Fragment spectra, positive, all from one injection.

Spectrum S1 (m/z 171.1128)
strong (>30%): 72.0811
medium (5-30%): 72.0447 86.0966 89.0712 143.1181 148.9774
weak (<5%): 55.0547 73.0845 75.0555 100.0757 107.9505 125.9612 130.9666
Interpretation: Ion C8H15N2O2+, likely [M+H]+ of C8H14N2O2; structure open. Class: Carboxylic acids and derivatives. Retention time: 2.0 min.
Assigned peaks: 72.0447: C3H6NO+ | 72.0811: C4H10N+ | 86.0966: C5H12N+ | 89.0712: C3H9N2O+ | 143.1181: C7H15N2O+
Structure candidates for C8H14N2O2 [M+H]+, most likely first: 2-methyl-5-propan-2-yl-2,5-dihydropyrazine-3,6-diol, CC1N=C(O)C(C(C)C)N=C1O: 35% | something else: 65%

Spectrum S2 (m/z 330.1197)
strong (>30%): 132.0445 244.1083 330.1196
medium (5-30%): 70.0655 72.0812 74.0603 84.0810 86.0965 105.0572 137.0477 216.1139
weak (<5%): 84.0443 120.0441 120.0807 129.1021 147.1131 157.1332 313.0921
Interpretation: Low-mass fragments fit 86.0965 C5H12N+, 84.0810 C5H10N+, 74.0603 C3H8NO+, 72.0812 C4H10N+, 70.0655 C4H8N+. Retention time: 2.0 min.

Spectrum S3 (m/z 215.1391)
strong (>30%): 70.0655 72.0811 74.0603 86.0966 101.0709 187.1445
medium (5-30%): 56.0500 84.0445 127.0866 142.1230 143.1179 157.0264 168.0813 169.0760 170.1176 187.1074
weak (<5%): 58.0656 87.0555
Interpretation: Ion C10H19N2O3+, likely [M+H]+ of C10H18N2O3; structure open. Retention time: 2.0 min.
Assigned peaks: 56.0500: C3H6N+ | 58.0656: C3H8N+ | 70.0655: C4H8N+ | 72.0811: C4H10N+ | 74.0603: C3H8NO+ | 84.0445: C4H6NO+ | 86.0966: C5H12N+ | 87.0555: C3H7N2O+ | 101.0709: C4H9N2O+ | 127.0866: C6H11N2O+ | 142.1230: C8H16NO+ | 143.1179: C7H15N2O+ | 170.1176: C9H16NO2+ | 187.1074: C8H15N2O3+ | 187.1445: C9H19N2O2+
Structure candidates for C10H18N2O3 [M+H]+, most likely first: CC(C)CC1NC(=O)C(C(C)O)NC1=O: 12% | 3-butan-2-yl-6-(1-hydroxyethyl)piperazine-2,5-dione, CCC(C)C1NC(=O)C(C(C)O)NC1=O (in silico): 5% | something else: 83%

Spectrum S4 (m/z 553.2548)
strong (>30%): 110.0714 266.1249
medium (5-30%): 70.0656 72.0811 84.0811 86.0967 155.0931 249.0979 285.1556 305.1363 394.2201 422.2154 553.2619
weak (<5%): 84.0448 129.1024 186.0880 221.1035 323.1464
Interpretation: Ion formula probably C23H37N8O6S+. Retention time: 2.0 min.
Assigned peaks: 70.0656: C4H8N+ | 72.0811: C4H10N+ | 84.0448: C4H6NO+ | 84.0811: C5H10N+ | 86.0967: C5H12N+ | 110.0714: C5H8N3+ | 129.1024: C6H13N2O+ | 155.0931: C6H11N4O+ | 186.0880: C7H12N3O3+ | 221.1035: C10H13N4O2+ | 249.0979: C11H13N4O3+ | 266.1249: C11H16N5O3+ | 285.1556: C12H21N4O4+ | 394.2201: C17H28N7O4+ | 422.2154: C18H28N7O5+ | 553.2619: C23H37N8O6S+ (precursor)

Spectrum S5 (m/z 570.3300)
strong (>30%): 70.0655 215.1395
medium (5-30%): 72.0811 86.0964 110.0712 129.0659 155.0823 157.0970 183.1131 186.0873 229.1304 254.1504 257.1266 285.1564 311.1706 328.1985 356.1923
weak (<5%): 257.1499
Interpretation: Low-mass fragments fit 129.0659 C5H9N2O2+, 110.0712 C5H8N3+, 86.0964 C5H12N+, 72.0811 C4H10N+, 70.0655 C4H8N+. Retention time: 2.1 min.

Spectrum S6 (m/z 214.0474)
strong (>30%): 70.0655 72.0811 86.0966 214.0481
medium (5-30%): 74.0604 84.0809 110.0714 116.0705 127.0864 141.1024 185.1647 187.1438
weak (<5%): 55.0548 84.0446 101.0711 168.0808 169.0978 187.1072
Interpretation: Ion formula C10H9NNaO3+; adduct and structure open. Another ion of the same compound would help confirm this. Much of the strong signal is not assigned to this ion. Retention time: 2.1 min.

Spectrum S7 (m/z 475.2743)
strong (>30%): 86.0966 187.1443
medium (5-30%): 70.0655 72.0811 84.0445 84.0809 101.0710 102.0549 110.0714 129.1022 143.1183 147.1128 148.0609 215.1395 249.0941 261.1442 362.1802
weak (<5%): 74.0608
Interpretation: Ion C21H39N4O8+, likely [M+H]+ of C21H38N4O8; structure open. Retention time: 2.1 min.
Assigned peaks: 70.0655: C4H8N+ | 72.0811: C4H10N+ | 74.0608: C3H8NO+ | 84.0445: C4H6NO+ | 84.0809: C5H10N+ | 86.0966: C5H12N+ | 101.0710: C4H9N2O+ | 102.0549: C4H8NO2+ | 110.0714: C5H8N3+ | 129.1022: C6H13N2O+ | 143.1183: C7H15N2O+ | 147.1128: C6H15N2O2+ | 148.0609: C5H10NO4+ | 187.1443: C9H19N2O2+ | 215.1395: C10H19N2O3+ | 261.1442: C11H21N2O5+

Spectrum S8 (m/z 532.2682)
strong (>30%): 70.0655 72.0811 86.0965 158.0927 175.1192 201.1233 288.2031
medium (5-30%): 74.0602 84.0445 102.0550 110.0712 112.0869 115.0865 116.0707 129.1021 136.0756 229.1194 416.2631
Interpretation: Low-mass fragments fit 158.0927 C6H12N3O2+, 116.0707 C5H10NO2+, 115.0865 C5H11N2O+, 112.0869 C5H10N3+, 110.0712 C5H8N3+, 102.0550 C4H8NO2+, 86.0965 C5H12N+, 84.0445 C4H6NO+, 74.0602 C3H8NO+, 72.0811 C4H10N+, 70.0655 C4H8N+. Retention time: 2.1 min.

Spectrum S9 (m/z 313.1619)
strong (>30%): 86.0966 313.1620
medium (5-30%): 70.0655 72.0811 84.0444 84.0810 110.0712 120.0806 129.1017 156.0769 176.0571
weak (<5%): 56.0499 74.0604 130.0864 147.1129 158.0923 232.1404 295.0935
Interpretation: Low-mass fragments fit 156.0769 C6H10N3O2+, 147.1129 C6H15N2O2+, 130.0864 C6H12NO2+, 120.0806 C8H10N+, 110.0712 C5H8N3+, 86.0966 C5H12N+, 84.0810 C5H10N+, 84.0444 C4H6NO+, 74.0604 C3H8NO+, 72.0811 C4H10N+, 70.0655 C4H8N+. Formula candidates: C12H21N6O4+ (89% of fragment height). Retention time: 2.2 min.

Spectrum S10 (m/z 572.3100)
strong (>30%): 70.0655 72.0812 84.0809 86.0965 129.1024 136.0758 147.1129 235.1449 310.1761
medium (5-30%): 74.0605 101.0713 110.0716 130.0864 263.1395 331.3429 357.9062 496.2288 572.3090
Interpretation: Ion formula probably C26H46N5O7S+. Another ion of the same compound would help confirm this. Retention time: 2.2 min.
Assigned peaks: 70.0655: C4H8N+ | 72.0812: C4H10N+ | 74.0605: C3H8NO+ | 84.0809: C5H10N+ | 86.0965: C5H12N+ | 101.0713: C4H9N2O+ | 110.0716: C5H8N3+ | 129.1024: C6H13N2O+ | 130.0864: C6H12NO2+ | 136.0758: C8H10NO+ | 147.1129: C6H15N2O2+ | 235.1449: C13H19N2O2+ | 263.1395: C14H19N2O3+ | 310.1761: C15H24N3O4+ | 572.3090: C26H46N5O7S+ (precursor)

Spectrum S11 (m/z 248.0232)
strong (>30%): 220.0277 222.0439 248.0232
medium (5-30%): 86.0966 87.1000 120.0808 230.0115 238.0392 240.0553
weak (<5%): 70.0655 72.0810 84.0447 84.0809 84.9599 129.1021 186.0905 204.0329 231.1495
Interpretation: Likely calcium adduct ion: CaC10H10NO4+. Retention time: 2.2 min.

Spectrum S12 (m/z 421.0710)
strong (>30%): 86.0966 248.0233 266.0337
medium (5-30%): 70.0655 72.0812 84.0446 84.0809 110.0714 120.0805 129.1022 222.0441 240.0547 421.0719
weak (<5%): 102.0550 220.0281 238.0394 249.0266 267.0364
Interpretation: Low-mass fragments fit 120.0805 C8H10N+, 110.0714 C5H8N3+, 86.0966 C5H12N+, 84.0809 C5H10N+, 84.0446 C4H6NO+, 72.0812 C4H10N+, 70.0655 C4H8N+. Formula candidates: C18H17N2O8S+ (96% of fragment height). Retention time: 2.2 min.

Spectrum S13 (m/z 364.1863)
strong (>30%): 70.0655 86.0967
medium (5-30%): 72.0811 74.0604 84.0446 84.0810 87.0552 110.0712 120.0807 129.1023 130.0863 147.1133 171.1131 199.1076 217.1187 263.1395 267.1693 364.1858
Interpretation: [M+H]+ of C18H25N3O5; probably Thr-Pro-Phe, CC(O)C(N)C(=O)N1CCCC1C(=O)NC(Cc1ccccc1)C(=O)O or a near isomer. Class: Polypeptides. Retention time: 2.2 min.
Assigned peaks: 70.0655: C4H8N+ | 72.0811: C4H10N+ | 74.0604: C3H8NO+ | 84.0446: C4H6NO+ | 84.0810: C5H10N+ | 86.0967: C5H12N+ | 87.0552: C3H7N2O+ | 110.0712: C5H8N3+ | 120.0807: C8H10N+ | 129.1023: C6H13N2O+ | 130.0863: C6H12NO2+ | 147.1133: C6H15N2O2+ | 171.1131: C8H15N2O2+ | 199.1076: C9H15N2O3+ | 217.1187: C9H17N2O4+ | 263.1395: C14H19N2O3+ | 364.1858: C18H26N3O5+ (precursor)
Structure candidates for C18H25N3O5 [M+H]+, most likely first: Thr-Pro-Phe, CC(O)C(N)C(=O)N1CCCC1C(=O)NC(Cc1ccccc1)C(=O)O: 72% | something else: 28%

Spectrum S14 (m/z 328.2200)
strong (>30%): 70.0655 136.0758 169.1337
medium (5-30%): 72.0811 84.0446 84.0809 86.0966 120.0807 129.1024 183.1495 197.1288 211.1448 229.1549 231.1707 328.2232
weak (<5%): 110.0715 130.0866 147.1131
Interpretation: Ion C16H30N3O4+, likely [M+H]+ of C16H29N3O4; structure open. Retention time: 2.2 min.
Assigned peaks: 70.0655: C4H8N+ | 72.0811: C4H10N+ | 84.0446: C4H6NO+ | 84.0809: C5H10N+ | 86.0966: C5H12N+ | 120.0807: C8H10N+ | 129.1024: C6H13N2O+ | 136.0758: C8H10NO+ | 169.1337: C9H17N2O+ | 183.1495: C10H19N2O+ | 197.1288: C10H17N2O2+ | 211.1448: C11H19N2O2+ | 229.1549: C11H21N2O3+ | 231.1707: C11H23N2O3+ | 328.2232: C16H30N3O4+ (precursor)
Structure candidates for C16H29N3O4 [M+H]+, most likely first: CCC(C)C(NC(=O)C1CCCN1C(=O)C(N)C(C)C)C(=O)O: 5% | Diprotin B, CC(C)CC(NC(=O)C1CCCN1C(=O)C(N)C(C)C)C(=O)O: 5% | Ile-Pro-Val, CCC(C)C(N)C(=O)N1CCCC1C(=O)NC(C(=O)O)C(C)C: 5% | something else: 85%

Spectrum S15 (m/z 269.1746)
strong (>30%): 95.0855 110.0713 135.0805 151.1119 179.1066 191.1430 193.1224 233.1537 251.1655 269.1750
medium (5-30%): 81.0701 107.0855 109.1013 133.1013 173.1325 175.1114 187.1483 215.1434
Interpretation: Precursor loses H2O to 251.1655, 2 H2O to 233.1537, 3 H2O to 215.1434. Low-mass fragments fit 151.1119 C10H15O+, 135.0805 C9H11O+, 133.1013 C10H13+, 110.0713 C5H8N3+, 109.1013 C8H13+, 107.0855 C8H11+, 95.0855 C7H11+, 81.0701 C6H9+. Retention time: 2.2 min.

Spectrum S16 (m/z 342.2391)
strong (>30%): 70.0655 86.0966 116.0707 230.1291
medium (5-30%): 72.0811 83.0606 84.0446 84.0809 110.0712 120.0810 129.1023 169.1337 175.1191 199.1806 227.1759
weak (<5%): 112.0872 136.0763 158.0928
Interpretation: [M+H]+ of C17H31N3O4; a weak lead is Leu-Ile-Pro, CCC(C)C(NC(=O)C(N)CC(C)C)C(=O)N1CCCC1C(=O)O or something close to it. Retention time: 2.3 min.
Assigned peaks: 70.0655: C4H8N+ | 72.0811: C4H10N+ | 83.0606: C4H7N2+ | 84.0446: C4H6NO+ | 84.0809: C5H10N+ | 86.0966: C5H12N+ | 110.0712: C5H8N3+ | 116.0707: C5H10NO2+ | 120.0810: C8H10N+ | 129.1023: C6H13N2O+ | 158.0928: C6H12N3O2+ | 169.1337: C9H17N2O+ | 199.1806: C11H23N2O+ | 227.1759: C12H23N2O2+

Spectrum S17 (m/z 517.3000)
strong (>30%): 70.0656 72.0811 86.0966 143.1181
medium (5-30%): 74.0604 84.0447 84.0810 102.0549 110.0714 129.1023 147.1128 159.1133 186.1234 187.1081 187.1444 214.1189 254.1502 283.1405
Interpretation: Ion C22H41N6O8+, likely [M+H]+ of C22H40N6O8; structure open. This scan alone may not settle the call. Retention time: 2.3 min.
Assigned peaks: 70.0656: C4H8N+ | 72.0811: C4H10N+ | 74.0604: C3H8NO+ | 84.0447: C4H6NO+ | 84.0810: C5H10N+ | 86.0966: C5H12N+ | 102.0549: C4H8NO2+ | 110.0714: C5H8N3+ | 129.1023: C6H13N2O+ | 143.1181: C7H15N2O+ | 147.1128: C6H15N2O2+ | 159.1133: C7H15N2O2+ | 186.1234: C8H16N3O2+ | 187.1081: C8H15N2O3+ | 187.1444: C9H19N2O2+ | 214.1189: C9H16N3O3+ | 254.1502: C12H20N3O3+ | 283.1405: C12H19N4O4+

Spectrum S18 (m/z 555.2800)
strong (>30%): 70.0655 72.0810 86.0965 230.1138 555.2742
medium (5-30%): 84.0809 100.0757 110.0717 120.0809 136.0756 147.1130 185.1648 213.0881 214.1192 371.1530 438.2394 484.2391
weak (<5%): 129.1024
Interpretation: Low-mass fragments fit 147.1130 C6H15N2O2+, 120.0809 C8H10N+, 100.0757 C5H10NO+, 86.0965 C5H12N+, 84.0809 C5H10N+, 72.0810 C4H10N+, 70.0655 C4H8N+. Retention time: 2.3 min.

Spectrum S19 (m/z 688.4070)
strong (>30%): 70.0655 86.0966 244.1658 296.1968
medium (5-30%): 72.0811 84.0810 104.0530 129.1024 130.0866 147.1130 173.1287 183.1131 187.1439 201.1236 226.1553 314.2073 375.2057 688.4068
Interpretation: Ion formula probably C31H58N7O8S+. Retention time: 2.4 min.
Assigned peaks: 70.0655: C4H8N+ | 72.0811: C4H10N+ | 84.0810: C5H10N+ | 86.0966: C5H12N+ | 104.0530: C4H10NS+ | 129.1024: C6H13N2O+ | 130.0866: C6H12NO2+ | 147.1130: C6H15N2O2+ | 173.1287: C8H17N2O2+ | 183.1131: C9H15N2O2+ | 187.1439: C9H19N2O2+ | 201.1236: C9H17N2O3+ | 226.1553: C11H20N3O2+ | 244.1658: C11H22N3O3+ | 296.1968: C15H26N3O3+ | 314.2073: C15H28N3O4+ | 688.4068: C31H58N7O8S+ (precursor)
Structure candidates for C31H57N7O8S [M+H]+, most likely first: CCC(C)C(NC(=O)C(NC(=O)C(N)C(C)C)C(C)O)C(=O)NC(CCSC)C(=O)N1CCCC1C(=O)NC(CCCCN)C(=O)O: 21% | something else: 79%

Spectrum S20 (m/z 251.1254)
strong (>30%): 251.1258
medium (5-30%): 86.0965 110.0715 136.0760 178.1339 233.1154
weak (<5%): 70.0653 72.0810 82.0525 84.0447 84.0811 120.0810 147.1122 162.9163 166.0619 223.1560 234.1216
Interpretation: Precursor loses H2O to 233.1154. Formula candidates: C10H15N6O2+ (84% of fragment height). If right, neutral C10H14N6O2, [M+H]+. Assuming C10H15N6O2+: fragment formulas: 233.1154 C10H13N6O+, 166.0619 C7H8N3O2+, 110.0715 C5H8N3+, 86.0965 C5H12N+, 84.0811 C5H10N+, 84.0447 C4H6NO+, 72.0810 C4H10N+, 70.0653 C4H8N+. Retention time: 2.4 min.

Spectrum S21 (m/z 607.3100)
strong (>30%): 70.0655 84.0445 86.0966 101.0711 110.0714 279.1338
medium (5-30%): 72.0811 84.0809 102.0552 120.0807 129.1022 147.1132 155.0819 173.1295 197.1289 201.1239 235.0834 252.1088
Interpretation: Ion C28H43N6O9+, likely [M+H]+ of C28H42N6O9; structure open. Retention time: 2.4 min.
Assigned peaks: 70.0655: C4H8N+ | 72.0811: C4H10N+ | 84.0445: C4H6NO+ | 84.0809: C5H10N+ | 86.0966: C5H12N+ | 101.0711: C4H9N2O+ | 102.0552: C4H8NO2+ | 110.0714: C5H8N3+ | 120.0807: C8H10N+ | 129.1022: C6H13N2O+ | 147.1132: C6H15N2O2+ | 155.0819: C7H11N2O2+ | 173.1295: C8H17N2O2+ | 197.1289: C10H17N2O2+ | 201.1239: C9H17N2O3+ | 235.0834: C10H11N4O3+ | 279.1338: C14H19N2O4+

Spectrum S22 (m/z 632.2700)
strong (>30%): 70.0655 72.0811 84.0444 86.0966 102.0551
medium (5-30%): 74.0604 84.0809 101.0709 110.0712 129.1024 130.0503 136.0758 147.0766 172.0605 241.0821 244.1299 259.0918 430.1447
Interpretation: Low-mass fragments fit 147.0766 C5H11N2O3+, 136.0758 C8H10NO+, 130.0503 C5H8NO3+, 129.1024 C6H13N2O+, 110.0712 C5H8N3+, 102.0551 C4H8NO2+, 101.0709 C4H9N2O+, 86.0966 C5H12N+, 84.0809 C5H10N+, 84.0444 C4H6NO+, 74.0604 C3H8NO+, 72.0811 C4H10N+, 70.0655 C4H8N+. Retention time: 2.4 min.

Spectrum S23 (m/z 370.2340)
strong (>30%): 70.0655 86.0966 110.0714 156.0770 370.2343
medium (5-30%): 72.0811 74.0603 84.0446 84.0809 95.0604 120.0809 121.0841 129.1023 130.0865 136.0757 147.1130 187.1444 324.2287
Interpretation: Ion formula probably C18H32N3O5+. This scan alone may not settle the call. Retention time: 2.4 min.
Assigned peaks: 70.0655: C4H8N+ | 72.0811: C4H10N+ | 74.0603: C3H8NO+ | 84.0446: C4H6NO+ | 84.0809: C5H10N+ | 86.0966: C5H12N+ | 95.0604: C5H7N2+ | 110.0714: C5H8N3+ | 120.0809: C8H10N+ | 129.1023: C6H13N2O+ | 130.0865: C6H12NO2+ | 136.0757: C8H10NO+ | 147.1130: C6H15N2O2+ | 156.0770: C6H10N3O2+ | 187.1444: C9H19N2O2+ | 324.2287: C17H30N3O3+ | 370.2343: C18H32N3O5+ (precursor)

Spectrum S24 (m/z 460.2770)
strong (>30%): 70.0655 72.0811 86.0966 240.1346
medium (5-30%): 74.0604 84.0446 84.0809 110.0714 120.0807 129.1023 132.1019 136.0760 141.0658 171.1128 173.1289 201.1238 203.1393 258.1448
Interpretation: Ion C20H38N5O7+, likely [M+H]+ of C20H37N5O7; structure open. This scan alone may not settle the call. Retention time: 2.4 min.
Assigned peaks: 70.0655: C4H8N+ | 72.0811: C4H10N+ | 74.0604: C3H8NO+ | 84.0446: C4H6NO+ | 84.0809: C5H10N+ | 86.0966: C5H12N+ | 110.0714: C5H8N3+ | 120.0807: C8H10N+ | 129.1023: C6H13N2O+ | 132.1019: C6H14NO2+ | 136.0760: C8H10NO+ | 141.0658: C6H9N2O2+ | 171.1128: C8H15N2O2+ | 173.1289: C8H17N2O2+ | 201.1238: C9H17N2O3+ | 203.1393: C9H19N2O3+ | 240.1346: C11H18N3O3+ | 258.1448: C11H20N3O4+

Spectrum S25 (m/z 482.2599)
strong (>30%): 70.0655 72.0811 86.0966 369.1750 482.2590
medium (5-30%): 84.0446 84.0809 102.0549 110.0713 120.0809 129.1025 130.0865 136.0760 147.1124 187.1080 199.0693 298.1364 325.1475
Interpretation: Ion formula probably C20H37N5NaO7+. Another ion of the same compound would help confirm this. Retention time: 2.5 min.
Assigned peaks: 70.0655: C4H8N+ | 72.0811: C4H10N+ | 84.0446: C4H6NO+ | 84.0809: C5H10N+ | 86.0966: C5H12N+ | 102.0549: C4H8NO2+ | 110.0713: C5H8N3+ | 120.0809: C8H10N+ | 129.1025: C6H13N2O+ | 130.0865: C6H12NO2+ | 136.0760: C8H10NO+ | 147.1124: C6H15N2O2+ | 187.1080: C8H15N2O3+ | 199.0693: C6H12N2NaO4+ | 325.1475: C12H22N4NaO5+ | 369.1750: C14H26N4NaO6+ | 482.2590: C20H37N5NaO7+ (precursor)

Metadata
Sample origin: Mus musculus
Acquired on: Q Exactive
Material: caecum
Extract: methanol-water (1:1)
Method: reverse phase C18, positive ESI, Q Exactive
Project: ABX 3D Mouse Plates 1-16
Accession: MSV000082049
